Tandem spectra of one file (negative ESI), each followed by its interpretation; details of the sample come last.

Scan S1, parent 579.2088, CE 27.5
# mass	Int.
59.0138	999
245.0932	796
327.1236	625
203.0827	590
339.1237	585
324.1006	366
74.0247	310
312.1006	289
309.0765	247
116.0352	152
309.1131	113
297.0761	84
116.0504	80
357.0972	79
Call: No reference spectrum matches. No formula scored well. By mass alone: 116.0504 C8H6N-, 116.0352 C4H6NO3-, 74.0247 C2H4NO2-, 59.0138 C2H3O2-.

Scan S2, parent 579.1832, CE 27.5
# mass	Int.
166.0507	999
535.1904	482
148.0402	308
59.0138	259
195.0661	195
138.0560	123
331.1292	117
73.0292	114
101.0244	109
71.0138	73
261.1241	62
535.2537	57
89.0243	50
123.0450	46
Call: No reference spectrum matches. No formula scored well. By mass alone: 148.0402 C8H6NO2-, 138.0560 C7H8NO2-, 101.0244 C4H5O3-, 73.0292 C3H5O2-, 71.0138 C3H3O2-, 59.0138 C2H3O2-.

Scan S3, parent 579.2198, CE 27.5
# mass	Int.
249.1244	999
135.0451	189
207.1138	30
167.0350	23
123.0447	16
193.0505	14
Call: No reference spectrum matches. Ranked ion formulas (unconfirmed): C27H35N2O12-, score 0.60. If right, neutral C27H36N2O12, [M-H]-. Under C27H35N2O12-: assigned ions: 249.1244 C13H17N2O3-, 135.0451 C8H7O2-.

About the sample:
Organism listed for the study: Selaginella moellendorffii
Instrument: Q Exactive
Title: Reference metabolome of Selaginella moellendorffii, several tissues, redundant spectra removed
